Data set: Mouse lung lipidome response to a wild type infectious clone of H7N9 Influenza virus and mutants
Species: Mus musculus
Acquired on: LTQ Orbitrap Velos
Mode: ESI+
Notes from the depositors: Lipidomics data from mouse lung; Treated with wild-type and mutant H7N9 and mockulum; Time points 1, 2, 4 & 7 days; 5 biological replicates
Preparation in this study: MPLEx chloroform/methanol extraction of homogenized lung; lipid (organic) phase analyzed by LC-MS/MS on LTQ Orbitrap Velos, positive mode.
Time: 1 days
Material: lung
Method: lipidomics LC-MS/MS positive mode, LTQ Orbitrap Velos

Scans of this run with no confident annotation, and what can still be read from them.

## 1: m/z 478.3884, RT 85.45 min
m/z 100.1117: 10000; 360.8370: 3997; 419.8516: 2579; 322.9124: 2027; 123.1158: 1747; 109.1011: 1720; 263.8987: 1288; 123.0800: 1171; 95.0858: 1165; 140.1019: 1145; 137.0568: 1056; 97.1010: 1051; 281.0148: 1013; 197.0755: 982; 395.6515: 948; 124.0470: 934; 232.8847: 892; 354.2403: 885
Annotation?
By mass alone: 123.1158 C9H15+, 109.1011 C8H13+, 100.1117 C6H14N+, 97.1010 C7H13+, 95.0858 C7H11+. No formula scored well. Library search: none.

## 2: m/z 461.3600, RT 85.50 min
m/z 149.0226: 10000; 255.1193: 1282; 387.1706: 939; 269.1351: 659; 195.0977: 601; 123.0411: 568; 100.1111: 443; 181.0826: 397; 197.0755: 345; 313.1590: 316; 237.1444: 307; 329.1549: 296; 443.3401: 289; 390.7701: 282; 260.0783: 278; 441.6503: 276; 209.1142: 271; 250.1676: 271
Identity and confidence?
C29H49O4+; most likely C29H48O4 as [M+H]+. No structure assigned. A better scan would help confirm this.
Peak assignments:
- 149.0226 = C8H5O3+
Possible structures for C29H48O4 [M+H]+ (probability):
- 1-O-decyl 2-O-undecyl benzene-1,2-dicarboxylate, CCCCCCCCCCCOC(=O)c1ccccc1C(=O)OCCCCCCCCCC (0.13)
- 2-henicosoxycarbonylbenzoic acid, CCCCCCCCCCCCCCCCCCCCCOC(=O)c1ccccc1C(=O)O (0.08)
- not listed (0.79)

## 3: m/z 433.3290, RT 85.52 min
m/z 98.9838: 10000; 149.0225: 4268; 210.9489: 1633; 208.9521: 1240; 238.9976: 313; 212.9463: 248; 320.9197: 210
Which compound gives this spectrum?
Tentative composition C27H45O4+. Much of the strong signal is not assigned to this ion.

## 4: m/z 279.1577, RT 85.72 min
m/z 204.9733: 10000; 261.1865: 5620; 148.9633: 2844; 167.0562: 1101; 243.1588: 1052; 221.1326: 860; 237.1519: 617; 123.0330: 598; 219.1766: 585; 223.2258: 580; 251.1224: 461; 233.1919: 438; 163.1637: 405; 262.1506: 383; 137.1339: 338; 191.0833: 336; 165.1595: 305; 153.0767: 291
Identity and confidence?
The ion is C16H23O4+. A better scan would help confirm this. Much of the strong signal is not assigned to this ion.

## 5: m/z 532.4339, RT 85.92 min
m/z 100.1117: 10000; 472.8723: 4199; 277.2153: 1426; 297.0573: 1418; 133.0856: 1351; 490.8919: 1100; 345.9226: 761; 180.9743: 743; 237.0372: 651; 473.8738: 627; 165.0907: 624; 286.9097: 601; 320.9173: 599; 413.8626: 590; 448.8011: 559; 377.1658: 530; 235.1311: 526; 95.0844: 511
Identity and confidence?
Tentative composition C33H58NO4+. A better scan would help confirm this.
Peak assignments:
- 277.2153 = C18H29O2+
- 235.1311 = C14H19O3+
- 165.0907 = C10H13O2+
- 100.1117 = C6H14N+
- 95.0844 = C7H11+

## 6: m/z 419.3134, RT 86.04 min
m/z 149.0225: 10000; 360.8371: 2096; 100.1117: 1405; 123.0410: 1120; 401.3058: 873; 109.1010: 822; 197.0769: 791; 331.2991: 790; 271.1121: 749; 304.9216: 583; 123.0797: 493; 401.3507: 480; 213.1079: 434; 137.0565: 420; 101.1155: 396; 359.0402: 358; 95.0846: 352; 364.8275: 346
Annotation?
Tentatively Diisononyl phthalate, CC(C)CCCCCCOC(=O)c1ccccc1C(=O)OCCCCCCC(C)C or a related isomer (C26H42O4, [M+H]+).
Peak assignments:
- 331.2991 = C23H39O+ (C3H4O3 lost)
- 149.0225 = C8H5O3+
- 123.0797 = C8H11O+
- 109.1010 = C8H13+
Possible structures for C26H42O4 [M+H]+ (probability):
- Diisononyl phthalate, CC(C)CCCCCCOC(=O)c1ccccc1C(=O)OCCCCCCC(C)C (0.49)
- not listed (0.51)

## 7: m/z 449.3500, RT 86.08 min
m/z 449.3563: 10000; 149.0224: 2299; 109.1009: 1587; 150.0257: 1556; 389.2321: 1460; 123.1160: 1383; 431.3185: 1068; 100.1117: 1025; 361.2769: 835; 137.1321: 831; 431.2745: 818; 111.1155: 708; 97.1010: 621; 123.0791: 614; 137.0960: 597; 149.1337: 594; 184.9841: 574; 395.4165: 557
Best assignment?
By mass alone: 137.1321 C10H17+, 137.0960 C9H13O+, 123.1160 C9H15+, 111.1155 C8H15+, 109.1009 C8H13+, 100.1117 C6H14N+, 97.1010 C7H13+. No formula scored well. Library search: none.

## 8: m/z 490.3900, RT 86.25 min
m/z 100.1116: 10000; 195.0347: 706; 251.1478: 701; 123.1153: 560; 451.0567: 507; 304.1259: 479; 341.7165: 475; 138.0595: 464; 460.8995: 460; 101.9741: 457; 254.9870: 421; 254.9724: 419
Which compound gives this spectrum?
By mass alone: 100.1116 C6H14N+. Ranked ion formulas (unconfirmed): C27H56NO4S+ (score 0.24, explains 42%). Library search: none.

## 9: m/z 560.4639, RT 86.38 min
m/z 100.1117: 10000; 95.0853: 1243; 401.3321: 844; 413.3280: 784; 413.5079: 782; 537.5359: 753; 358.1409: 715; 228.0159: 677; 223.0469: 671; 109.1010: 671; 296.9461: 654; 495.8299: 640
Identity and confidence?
Tentative composition C35H62NO4+. A better scan would help confirm this.
Peak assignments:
- 109.1010 = C8H13+
- 100.1117 = C6H14N+
- 95.0853 = C7H11+

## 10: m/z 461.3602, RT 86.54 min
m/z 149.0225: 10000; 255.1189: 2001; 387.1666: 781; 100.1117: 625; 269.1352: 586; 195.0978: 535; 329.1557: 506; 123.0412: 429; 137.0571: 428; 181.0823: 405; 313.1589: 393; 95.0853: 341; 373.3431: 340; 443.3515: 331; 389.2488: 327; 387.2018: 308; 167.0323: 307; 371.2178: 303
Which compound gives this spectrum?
C29H49O4+; most likely C29H48O4 as [M+H]+. No structure assigned. Likely class: Benzene and substituted derivatives.
Peak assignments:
- 149.0225 = C8H5O3+
Possible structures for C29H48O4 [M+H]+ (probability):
- 1-O-decyl 2-O-undecyl benzene-1,2-dicarboxylate, CCCCCCCCCCCOC(=O)c1ccccc1C(=O)OCCCCCCCCCC (0.16)
- 2-henicosoxycarbonylbenzoic acid, CCCCCCCCCCCCCCCCCCCCCOC(=O)c1ccccc1C(=O)O (0.10)
- 2-O-heptan-2-yl 1-O-tetradecyl benzene-1,2-dicarboxylate, CCCCCCCCCCCCCCOC(=O)c1ccccc1C(=O)OC(C)CCCCC (0.03)
- not listed (0.71)

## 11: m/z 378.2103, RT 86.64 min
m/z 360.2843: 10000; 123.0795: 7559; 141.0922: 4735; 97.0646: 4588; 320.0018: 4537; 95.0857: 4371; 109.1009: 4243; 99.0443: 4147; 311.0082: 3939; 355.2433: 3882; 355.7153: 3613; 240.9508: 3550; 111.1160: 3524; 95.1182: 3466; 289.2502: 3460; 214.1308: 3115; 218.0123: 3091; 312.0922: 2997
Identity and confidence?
Tentative composition C17H32NO8+.

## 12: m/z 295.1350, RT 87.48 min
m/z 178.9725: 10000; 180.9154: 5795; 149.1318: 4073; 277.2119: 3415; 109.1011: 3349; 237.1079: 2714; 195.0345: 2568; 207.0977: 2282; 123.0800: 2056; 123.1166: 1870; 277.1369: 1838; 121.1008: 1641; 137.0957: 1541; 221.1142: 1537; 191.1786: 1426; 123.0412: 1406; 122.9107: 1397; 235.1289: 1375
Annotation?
Likely siloxane background ion. A better scan would help confirm this.

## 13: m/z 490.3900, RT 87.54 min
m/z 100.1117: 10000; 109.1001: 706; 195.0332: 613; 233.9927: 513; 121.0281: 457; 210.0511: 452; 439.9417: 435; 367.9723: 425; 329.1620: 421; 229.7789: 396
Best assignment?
By mass alone: 109.1001 C8H13+, 100.1117 C6H14N+. Ranked ion formulas (unconfirmed): C27H56NO4S+ (score 0.28, explains 58%). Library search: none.

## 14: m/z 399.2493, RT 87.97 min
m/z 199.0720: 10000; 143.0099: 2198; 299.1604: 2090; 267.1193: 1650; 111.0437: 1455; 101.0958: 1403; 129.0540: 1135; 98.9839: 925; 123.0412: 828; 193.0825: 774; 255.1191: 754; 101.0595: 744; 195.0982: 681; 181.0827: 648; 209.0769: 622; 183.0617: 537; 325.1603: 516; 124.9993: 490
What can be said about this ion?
[M+H]+ of C18H39O7P; probably Tri(butoxyethyl)phosphate, CCCCOCCOP(=O)(OCCOCCCC)OCCOCCCC or a near isomer. Likely class: Organic phosphoric acids and derivatives.
Peak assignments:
- 299.1604 = C12H28O6P+ (C6H12O lost)
- 199.0720 = C6H16O5P+
- 143.0099 = C2H8O5P+
- 129.0540 = C6H9O3+
- 124.9993 = C2H6O4P+
- 111.0437 = C6H7O2+
- 101.0958 = C6H13O+
- 101.0595 = C5H9O2+
- 98.9839 = H4O4P+
Possible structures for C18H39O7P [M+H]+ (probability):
- Tri(butoxyethyl)phosphate, CCCCOCCOP(=O)(OCCOCCCC)OCCOCCCC (0.43)
- not listed (0.57)

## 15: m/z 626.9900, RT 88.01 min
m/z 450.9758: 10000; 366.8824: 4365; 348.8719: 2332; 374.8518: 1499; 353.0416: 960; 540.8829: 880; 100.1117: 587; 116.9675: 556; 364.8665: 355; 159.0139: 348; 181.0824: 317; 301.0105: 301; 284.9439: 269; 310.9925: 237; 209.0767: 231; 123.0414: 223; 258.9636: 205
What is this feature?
Likely inorganic or metal-containing ion.
